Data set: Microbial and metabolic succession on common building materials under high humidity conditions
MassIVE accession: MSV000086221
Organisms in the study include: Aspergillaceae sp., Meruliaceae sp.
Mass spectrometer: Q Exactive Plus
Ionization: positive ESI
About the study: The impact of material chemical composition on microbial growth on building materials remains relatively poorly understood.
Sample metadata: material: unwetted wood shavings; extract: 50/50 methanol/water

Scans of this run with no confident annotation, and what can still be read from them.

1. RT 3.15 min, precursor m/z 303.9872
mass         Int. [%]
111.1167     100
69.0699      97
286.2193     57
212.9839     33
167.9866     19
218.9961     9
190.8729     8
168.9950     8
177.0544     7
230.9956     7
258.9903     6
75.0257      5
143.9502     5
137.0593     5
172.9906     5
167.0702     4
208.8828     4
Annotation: Small ions: 69.0699 C5H9+. No formula scored well. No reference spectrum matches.

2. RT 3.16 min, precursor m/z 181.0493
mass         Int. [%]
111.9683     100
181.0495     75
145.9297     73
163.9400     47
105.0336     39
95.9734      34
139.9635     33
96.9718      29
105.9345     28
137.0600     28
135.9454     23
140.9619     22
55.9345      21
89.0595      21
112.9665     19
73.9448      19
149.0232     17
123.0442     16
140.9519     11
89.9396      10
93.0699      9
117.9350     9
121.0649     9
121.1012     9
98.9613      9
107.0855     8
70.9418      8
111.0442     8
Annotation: Ion formula C9H9O4+; adduct and structure open. Another ion of the same compound would help confirm this. Much of the strong signal is not assigned to this ion.

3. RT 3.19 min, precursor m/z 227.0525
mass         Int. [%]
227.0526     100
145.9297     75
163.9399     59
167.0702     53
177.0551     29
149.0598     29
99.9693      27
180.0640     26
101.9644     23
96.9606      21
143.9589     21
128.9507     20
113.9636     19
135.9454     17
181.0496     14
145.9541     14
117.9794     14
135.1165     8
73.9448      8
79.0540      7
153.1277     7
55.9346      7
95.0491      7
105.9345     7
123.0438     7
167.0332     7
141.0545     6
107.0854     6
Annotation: Ion formula C8H12NaO6+; adduct and structure open. Another ion of the same compound would help confirm this. Much of the strong signal is not assigned to this ion.

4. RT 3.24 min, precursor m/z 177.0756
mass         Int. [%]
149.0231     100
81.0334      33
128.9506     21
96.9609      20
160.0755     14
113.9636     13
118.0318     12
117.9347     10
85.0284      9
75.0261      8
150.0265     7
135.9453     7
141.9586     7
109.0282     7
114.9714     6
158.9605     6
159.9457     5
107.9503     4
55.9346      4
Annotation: Best ion formula, uncertain: C7H13O5+. Much of the strong signal is not assigned to this ion.

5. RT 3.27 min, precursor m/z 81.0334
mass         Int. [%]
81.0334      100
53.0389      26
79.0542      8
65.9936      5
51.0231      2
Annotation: Best ion formula, uncertain: C5H5O+.
Peak assignments: 81.0334: precursor; 53.0389: C4H5+ loss of CO; 51.0231: C4H3+ loss of CH2O

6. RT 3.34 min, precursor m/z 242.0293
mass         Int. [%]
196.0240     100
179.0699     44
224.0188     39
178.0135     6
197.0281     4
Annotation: Precursor loses H2O to 224.0188, CH2O2 to 196.0240. No formula scored well. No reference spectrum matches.

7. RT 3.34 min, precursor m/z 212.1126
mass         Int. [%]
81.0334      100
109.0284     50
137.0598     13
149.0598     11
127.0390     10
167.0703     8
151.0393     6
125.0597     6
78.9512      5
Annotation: [M+NH4]+ of C7H14O6; probably Quebrachitol, COC1C(O)C(O)C(O)C(O)C1O or a near isomer.
Peak assignments: 127.0390: C6H7O3+ loss of CH11NO3; 109.0284: C6H5O2+; 81.0334: C5H5O+
Chance of each structure for C7H14O6 [M+NH4]+: 0.36 Quebrachitol, COC1C(O)C(O)C(O)C(O)C1O; 0.06 5-(hydroperoxymethyl)cyclohexane-1,2,3,5-tetrol, OOCC1(O)CC(O)C(O)C(O)C1; 0.58 none of these

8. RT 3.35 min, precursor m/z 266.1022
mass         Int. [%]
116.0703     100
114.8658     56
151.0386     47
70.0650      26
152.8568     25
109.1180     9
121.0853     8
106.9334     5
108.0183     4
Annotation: Best ion formula, uncertain: C13H16NO5+.
Peak assignments: 151.0386: C8H7O3+; 116.0703: C5H10NO2+; 70.0650: C4H8N+
Chance of each structure for C13H15NO5 [M+H]+: 0.30 COC(=O)C=C(C)NC(C(=O)O)c1ccc(O)cc1; 0.04 COC(=O)CC(C)=NC(C(=O)O)c1ccc(O)cc1; 0.03 1-(4-hydroxy-3-methoxybenzoyl)pyrrolidine-2-carboxylic acid, COc1cc(C(=O)N2CCCC2C(=O)O)ccc1O (in silico); 0.63 none of these

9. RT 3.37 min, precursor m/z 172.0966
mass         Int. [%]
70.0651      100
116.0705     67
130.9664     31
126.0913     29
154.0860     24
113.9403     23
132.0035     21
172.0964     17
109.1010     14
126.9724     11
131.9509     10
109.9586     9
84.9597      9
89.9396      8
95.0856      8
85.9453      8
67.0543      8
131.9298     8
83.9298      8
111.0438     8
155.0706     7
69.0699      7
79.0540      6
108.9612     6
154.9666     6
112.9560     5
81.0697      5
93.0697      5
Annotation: C8H14NO3+; most likely C8H13NO3 as [M+H]+. No structure assigned.
Peak assignments: 172.0964: precursor; 155.0706: C8H11O3+ loss of NH3; 154.0860: C8H12NO2+ loss of H2O; 126.0913: C7H12NO+ loss of CH2O2; 116.0705: C5H10NO2+ loss of C3H4O; 111.0438: C6H7O2+ loss of C2H7NO; 95.0856: C7H11+ loss of CH3NO3; 93.0697: C7H9+ loss of CH5NO3; 81.0697: C6H9+ loss of C2H5NO3; 79.0540: C6H7+ loss of C2H7NO3; 70.0651: C4H8N+; 69.0699: C5H9+; 67.0543: C5H7+

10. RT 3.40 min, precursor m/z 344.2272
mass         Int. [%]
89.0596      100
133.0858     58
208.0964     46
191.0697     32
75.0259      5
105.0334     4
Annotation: [M+NH4]+ of C14H30O8, probably heptaethylene glycol, OCCOCCOCCOCCOCCOCCOCCO. Likely class: Organooxygen compounds.
Peak assignments: 133.0858: C6H13O3+ from *CCOCCOCCO; 105.0334: C7H5O+; 89.0596: C4H9O2+ from *CCOCCO
Chance of each structure for C14H30O8 [M+NH4]+: 0.89 heptaethylene glycol, OCCOCCOCCOCCOCCOCCOCCO; 0.11 none of these

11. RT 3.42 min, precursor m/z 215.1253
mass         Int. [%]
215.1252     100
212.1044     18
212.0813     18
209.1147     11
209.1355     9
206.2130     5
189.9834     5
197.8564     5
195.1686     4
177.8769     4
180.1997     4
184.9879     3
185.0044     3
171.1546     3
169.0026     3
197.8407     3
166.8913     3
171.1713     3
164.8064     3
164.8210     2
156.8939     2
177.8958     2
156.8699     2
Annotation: Ion formula C9H20NaO4+; adduct and structure open. Another ion of the same compound would help confirm this.

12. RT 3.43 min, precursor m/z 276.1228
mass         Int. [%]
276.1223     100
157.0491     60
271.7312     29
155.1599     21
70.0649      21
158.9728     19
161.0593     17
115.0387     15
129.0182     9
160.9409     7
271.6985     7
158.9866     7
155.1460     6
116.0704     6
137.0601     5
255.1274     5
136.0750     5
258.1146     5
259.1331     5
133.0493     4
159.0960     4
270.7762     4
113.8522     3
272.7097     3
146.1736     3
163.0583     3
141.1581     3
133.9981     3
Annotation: Best ion formula, uncertain: C15H18NO4+.
Peak assignments: 276.1223: precursor; 161.0593: C10H9O2+; 157.0491: C7H9O4+; 137.0601: C8H9O2+; 136.0750: C8H10NO+; 133.0493: C5H9O4+; 129.0182: C5H5O4+; 116.0704: C5H10NO2+; 115.0387: C5H7O3+; 70.0649: C4H8N+

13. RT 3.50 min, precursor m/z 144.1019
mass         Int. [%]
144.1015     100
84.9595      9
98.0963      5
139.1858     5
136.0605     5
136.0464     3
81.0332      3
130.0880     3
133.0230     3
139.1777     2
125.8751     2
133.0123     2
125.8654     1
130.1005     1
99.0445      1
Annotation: Ion formula C7H14NO2+; adduct and structure open.

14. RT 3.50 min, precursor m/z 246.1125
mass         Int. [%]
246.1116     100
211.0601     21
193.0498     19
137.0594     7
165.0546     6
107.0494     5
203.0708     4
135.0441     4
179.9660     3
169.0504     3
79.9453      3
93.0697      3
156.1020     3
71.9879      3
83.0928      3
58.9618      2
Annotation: Ion formula C14H16NO3+; adduct and structure open. Another ion of the same compound would help confirm this.

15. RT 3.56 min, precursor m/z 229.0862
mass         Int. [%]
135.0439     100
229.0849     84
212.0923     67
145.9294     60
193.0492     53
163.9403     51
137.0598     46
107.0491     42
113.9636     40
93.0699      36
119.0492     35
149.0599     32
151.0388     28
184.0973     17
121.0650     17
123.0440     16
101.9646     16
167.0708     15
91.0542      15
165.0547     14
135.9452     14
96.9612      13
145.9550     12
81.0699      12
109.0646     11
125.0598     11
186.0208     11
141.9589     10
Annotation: C14H13O3+; most likely C14H12O3 as [M+H]+. No structure assigned.
Peak assignments: 229.0849: precursor; 165.0547: C9H9O3+ loss of C5H4; 151.0388: C8H7O3+ loss of C6H6; 149.0599: C9H9O2+ loss of C5H4O; 137.0598: C8H9O2+ loss of C6H4O; 135.0439: C8H7O2+ loss of C6H6O; 125.0598: C7H9O2+; 123.0440: C7H7O2+; 121.0650: C8H9O+; 119.0492: C8H7O+; 109.0646: C7H9O+; 107.0491: C7H7O+; 93.0699: C7H9+; 91.0542: C7H7+; 81.0699: C6H9+

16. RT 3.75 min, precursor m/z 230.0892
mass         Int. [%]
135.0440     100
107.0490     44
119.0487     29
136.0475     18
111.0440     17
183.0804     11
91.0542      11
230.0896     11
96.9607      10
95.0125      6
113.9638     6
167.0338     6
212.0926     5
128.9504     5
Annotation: Small ions: 111.0440 C6H7O2+, 107.0490 C7H7O+, 95.0125 C5H3O2+, 91.0542 C7H7+. No formula scored well. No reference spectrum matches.

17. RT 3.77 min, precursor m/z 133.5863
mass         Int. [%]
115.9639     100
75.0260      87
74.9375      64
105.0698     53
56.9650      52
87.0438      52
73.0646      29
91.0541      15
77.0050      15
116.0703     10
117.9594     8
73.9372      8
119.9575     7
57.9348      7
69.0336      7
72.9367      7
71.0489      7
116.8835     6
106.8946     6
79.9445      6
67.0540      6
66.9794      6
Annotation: No formula scored well. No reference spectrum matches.

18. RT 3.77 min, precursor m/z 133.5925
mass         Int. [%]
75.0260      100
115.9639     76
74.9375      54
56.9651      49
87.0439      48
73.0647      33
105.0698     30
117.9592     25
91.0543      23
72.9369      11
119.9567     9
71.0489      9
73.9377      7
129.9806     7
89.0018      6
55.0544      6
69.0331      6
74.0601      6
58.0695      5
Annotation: No formula scored well. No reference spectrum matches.

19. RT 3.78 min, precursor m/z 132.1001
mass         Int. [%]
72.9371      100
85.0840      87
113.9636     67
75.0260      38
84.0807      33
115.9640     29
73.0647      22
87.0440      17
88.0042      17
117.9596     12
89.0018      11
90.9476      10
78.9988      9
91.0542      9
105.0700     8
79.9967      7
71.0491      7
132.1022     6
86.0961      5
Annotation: Small ions: 87.0440 C4H7O2+, 86.0961 C5H12N+, 84.0807 C5H10N+, 73.0647 C4H9O+, 71.0491 C4H7O+. Commonly read as 84.0807 (lysine or pipecolate immonium), though other structures fit. No formula scored well. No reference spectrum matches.
